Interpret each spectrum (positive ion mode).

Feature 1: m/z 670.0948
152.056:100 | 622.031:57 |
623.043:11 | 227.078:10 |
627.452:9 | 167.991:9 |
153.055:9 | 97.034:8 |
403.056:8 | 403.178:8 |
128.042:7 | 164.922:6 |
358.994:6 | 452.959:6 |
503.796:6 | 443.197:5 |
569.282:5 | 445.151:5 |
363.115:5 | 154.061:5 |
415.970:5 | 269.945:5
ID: Ion formula probably C19H26N7O16P2+. A better scan would help confirm this. Confidence 0.69. Retention 494 s.
Peak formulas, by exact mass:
  622.031: C17H18N7O15P2+
Possible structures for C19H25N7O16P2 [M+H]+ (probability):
  Nc1nc2c(ncn2C2OC(CO)C(OP(=O)(O)OCC3OC(n4ccc(=O)[nH]c4=O)C(O)C3OP(=O)(O)O)C2O)c(=O)[nH]1 0.13
  Nc1nc2c(ncn2C2OC(COP(=O)(O)OP(=O)(O)OCC3OC(n4ccc(=O)[nH]c4=O)C(O)C3O)C(O)C2O)c(=O)[nH]1 0.11
  Nc1nc2c(ncn2C2OC(COP(=O)(O)O)C(OP(=O)(O)OCC3OC(n4ccc(=O)[nH]c4=O)C(O)C3O)C2O)c(=O)[nH]1 0.05
  Nc1nc2c(ncn2C2OC(COP(=O)(OCC3OC(n4ccc(=O)[nH]c4=O)C(O)C3O)OP(=O)(O)O)C(O)C2O)c(=O)[nH]1 0.03
  Nc1nc2c(ncn2C2OC(COP(=O)(O)O)C(O)C2OP(=O)(O)OCC2OC(n3ccc(=O)[nH]c3=O)C(O)C2O)c(=O)[nH]1 0.03
  not listed 0.65

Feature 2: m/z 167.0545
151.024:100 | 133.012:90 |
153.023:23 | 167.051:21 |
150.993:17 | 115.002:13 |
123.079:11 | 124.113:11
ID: Ion formula probably C5H11O6+. Confidence 0.86. Retention 540 s.
Peak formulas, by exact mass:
  115.002: C4H3O4+
  133.012: C4H5O5+
  151.024: C4H7O6+
Possible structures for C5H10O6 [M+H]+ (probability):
  Xylonic acid, O=C(O)C(O)C(O)C(O)CO 0.20
  Xylan,Birch, OC1OC(O)C(O)C(O)C1O 0.05
  not listed 0.75

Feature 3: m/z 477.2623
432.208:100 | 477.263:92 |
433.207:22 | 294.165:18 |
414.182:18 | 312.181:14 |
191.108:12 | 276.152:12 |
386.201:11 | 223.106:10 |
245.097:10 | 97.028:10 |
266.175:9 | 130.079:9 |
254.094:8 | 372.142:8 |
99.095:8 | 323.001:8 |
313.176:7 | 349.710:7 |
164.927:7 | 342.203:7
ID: Precursor loses C2H7N to 432.208, C3H9NO2 to 386.201. No formula scored well. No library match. Retention 504 s.

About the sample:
Instrument: maXis
Sample metadata: material: tetrodotoxin; run type: standard
Title: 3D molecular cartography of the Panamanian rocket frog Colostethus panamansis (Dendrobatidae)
